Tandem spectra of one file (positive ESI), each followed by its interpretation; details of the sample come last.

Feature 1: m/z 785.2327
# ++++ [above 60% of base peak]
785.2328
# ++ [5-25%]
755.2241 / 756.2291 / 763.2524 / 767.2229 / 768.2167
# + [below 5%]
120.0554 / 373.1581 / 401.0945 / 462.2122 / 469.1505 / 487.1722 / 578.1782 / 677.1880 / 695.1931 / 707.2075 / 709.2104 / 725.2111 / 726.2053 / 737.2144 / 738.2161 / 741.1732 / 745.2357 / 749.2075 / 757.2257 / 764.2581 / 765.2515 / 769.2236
Neutral losses: H2O to 767.2229, 2 H2O to 749.2075, C2H4O2 to 725.2111. By mass alone: 120.0554 C6H6N3+. RT 1.8 min.

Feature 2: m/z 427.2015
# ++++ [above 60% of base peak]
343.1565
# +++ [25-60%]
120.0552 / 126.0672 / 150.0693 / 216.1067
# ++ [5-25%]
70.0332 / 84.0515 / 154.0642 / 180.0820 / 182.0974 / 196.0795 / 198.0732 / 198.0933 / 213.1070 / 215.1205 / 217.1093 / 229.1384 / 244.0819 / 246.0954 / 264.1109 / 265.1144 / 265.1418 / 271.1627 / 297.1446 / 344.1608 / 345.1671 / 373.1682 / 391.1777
Neutral losses: 3 H2O to 373.1682. By mass alone: 120.0552 C6H6N3+. RT 1.9 min.

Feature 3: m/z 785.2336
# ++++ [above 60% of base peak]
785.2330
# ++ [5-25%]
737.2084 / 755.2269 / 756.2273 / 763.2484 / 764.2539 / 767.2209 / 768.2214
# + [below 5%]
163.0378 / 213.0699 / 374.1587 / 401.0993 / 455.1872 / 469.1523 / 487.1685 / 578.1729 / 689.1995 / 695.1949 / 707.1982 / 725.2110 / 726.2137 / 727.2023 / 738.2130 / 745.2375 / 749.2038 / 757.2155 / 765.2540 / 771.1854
Neutral losses: H2O to 767.2209, C2H4O2 to 725.2110. RT 1.9 min.

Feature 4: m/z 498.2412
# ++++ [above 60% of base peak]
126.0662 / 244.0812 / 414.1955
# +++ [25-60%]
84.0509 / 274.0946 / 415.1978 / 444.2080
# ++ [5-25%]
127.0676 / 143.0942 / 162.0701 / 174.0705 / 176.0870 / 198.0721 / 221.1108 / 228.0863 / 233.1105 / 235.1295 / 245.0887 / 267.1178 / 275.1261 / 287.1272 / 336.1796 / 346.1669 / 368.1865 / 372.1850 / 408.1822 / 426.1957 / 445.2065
Neutral losses: 3 H2O to 444.2080. By mass alone: 126.0662 C5H8N3O+. RT 1.9 min.

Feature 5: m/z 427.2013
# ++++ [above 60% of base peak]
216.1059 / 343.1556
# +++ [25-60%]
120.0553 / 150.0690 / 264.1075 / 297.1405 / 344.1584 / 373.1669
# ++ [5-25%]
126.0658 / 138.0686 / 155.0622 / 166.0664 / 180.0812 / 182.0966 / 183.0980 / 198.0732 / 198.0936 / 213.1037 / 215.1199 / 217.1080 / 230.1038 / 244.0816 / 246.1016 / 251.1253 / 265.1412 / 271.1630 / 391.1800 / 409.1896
Neutral losses: 2 H2O to 391.1800. By mass alone: 126.0658 C5H8N3O+, 120.0553 C6H6N3+. RT 1.9 min.

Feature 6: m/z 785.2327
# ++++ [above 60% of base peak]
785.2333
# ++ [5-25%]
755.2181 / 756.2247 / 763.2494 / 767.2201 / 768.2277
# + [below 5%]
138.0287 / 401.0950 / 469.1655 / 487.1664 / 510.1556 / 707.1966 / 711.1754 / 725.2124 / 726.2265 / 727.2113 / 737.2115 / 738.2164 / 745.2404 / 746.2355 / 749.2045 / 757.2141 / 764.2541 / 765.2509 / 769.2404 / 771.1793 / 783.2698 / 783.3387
Neutral losses: H2O to 767.2201, CH2O to 755.2181, C2H4O2 to 725.2124. RT 1.9 min.

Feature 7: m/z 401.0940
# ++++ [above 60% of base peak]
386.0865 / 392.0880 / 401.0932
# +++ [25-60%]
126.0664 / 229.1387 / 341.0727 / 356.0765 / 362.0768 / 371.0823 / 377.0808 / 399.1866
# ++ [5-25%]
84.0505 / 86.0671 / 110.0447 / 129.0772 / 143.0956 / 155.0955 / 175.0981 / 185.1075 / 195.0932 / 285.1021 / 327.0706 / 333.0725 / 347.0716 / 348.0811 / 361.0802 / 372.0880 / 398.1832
Neutral losses: CH2O to 371.0823, C2H4O2 to 341.0727. RT 1.9 min.

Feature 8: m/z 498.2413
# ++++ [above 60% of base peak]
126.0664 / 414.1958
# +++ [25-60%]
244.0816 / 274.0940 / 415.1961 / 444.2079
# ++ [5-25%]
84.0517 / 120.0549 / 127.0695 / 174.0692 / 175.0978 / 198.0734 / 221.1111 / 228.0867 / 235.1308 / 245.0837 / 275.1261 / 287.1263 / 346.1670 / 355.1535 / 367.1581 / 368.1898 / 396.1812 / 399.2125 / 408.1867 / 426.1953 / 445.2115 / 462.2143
Neutral losses: 3 H2O to 444.2079. By mass alone: 120.0549 C6H6N3+. RT 1.9 min.

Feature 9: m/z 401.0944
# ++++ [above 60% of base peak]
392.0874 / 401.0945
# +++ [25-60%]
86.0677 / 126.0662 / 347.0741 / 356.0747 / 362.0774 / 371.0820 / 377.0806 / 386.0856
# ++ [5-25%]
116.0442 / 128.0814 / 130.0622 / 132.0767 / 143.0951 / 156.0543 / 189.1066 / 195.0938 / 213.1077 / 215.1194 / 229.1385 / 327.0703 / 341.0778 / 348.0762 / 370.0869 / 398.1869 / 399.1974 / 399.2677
Neutral losses: CH2O to 371.0820. By mass alone: 128.0814 C5H10N3O+. RT 1.9 min.

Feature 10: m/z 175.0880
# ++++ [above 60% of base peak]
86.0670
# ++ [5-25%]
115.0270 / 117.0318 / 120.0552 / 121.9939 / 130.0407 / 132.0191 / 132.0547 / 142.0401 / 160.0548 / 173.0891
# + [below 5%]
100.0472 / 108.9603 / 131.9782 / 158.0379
No annotation. RT 1.9 min.

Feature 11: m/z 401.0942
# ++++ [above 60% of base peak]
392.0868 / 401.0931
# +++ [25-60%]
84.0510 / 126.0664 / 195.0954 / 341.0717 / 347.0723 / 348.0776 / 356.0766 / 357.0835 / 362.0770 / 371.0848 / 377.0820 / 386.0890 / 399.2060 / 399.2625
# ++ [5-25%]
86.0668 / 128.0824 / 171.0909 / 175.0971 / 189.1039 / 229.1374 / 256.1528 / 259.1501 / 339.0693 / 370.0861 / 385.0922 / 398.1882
Neutral losses: C2H4O2 to 341.0717. By mass alone: 171.0909 C11H11N2+. RT 2.0 min.

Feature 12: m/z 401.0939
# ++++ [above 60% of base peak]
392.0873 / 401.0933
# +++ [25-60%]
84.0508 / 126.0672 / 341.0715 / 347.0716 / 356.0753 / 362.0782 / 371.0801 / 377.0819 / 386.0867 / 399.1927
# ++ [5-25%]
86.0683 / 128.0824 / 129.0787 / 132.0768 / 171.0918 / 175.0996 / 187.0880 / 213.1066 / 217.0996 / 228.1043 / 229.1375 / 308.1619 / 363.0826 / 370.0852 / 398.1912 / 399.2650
Neutral losses: C2H4O2 to 341.0715. By mass alone: 171.0918 C11H11N2+. RT 2.0 min.

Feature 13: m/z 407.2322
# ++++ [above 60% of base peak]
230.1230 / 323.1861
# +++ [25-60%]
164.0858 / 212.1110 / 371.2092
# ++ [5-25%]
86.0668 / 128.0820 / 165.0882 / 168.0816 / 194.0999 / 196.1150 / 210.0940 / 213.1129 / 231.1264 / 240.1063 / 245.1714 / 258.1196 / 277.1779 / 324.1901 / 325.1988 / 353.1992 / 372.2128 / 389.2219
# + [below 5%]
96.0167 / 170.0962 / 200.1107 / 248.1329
Neutral losses: 2 H2O to 371.2092, 3 H2O to 353.1992. By mass alone: 168.0816 C12H10N+. RT 2.0 min.

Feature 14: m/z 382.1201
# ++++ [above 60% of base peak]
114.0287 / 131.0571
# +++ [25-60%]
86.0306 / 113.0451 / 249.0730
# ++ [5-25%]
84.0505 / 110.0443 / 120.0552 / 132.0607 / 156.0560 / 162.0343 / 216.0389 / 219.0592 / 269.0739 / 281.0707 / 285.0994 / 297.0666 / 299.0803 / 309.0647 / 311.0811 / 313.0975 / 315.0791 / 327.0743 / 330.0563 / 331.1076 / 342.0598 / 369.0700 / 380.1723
By mass alone: 120.0552 C6H6N3+. RT 2.0 min.

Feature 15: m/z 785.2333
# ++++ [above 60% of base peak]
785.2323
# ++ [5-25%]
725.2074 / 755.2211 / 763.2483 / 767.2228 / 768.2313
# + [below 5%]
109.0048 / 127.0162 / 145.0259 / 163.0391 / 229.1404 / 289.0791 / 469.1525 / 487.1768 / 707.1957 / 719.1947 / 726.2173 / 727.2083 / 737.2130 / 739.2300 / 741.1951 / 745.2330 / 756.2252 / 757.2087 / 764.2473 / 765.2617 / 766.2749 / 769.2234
Neutral losses: H2O to 767.2228, CH2O to 755.2211. RT 2.0 min.

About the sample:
Sample origin: Amycolatopsis sp. AA4
Mass spectrometer: impact HD
Time: 4 days
Extract: 50% methanol in water
Strain: AA4
Method: C18 reversed phase, positive ESI, Q-TOF (impact HD)
Genome: CP024894
Medium: ISP2 agar
Dataset: Amycolatopsis sp AA4 - small dataset
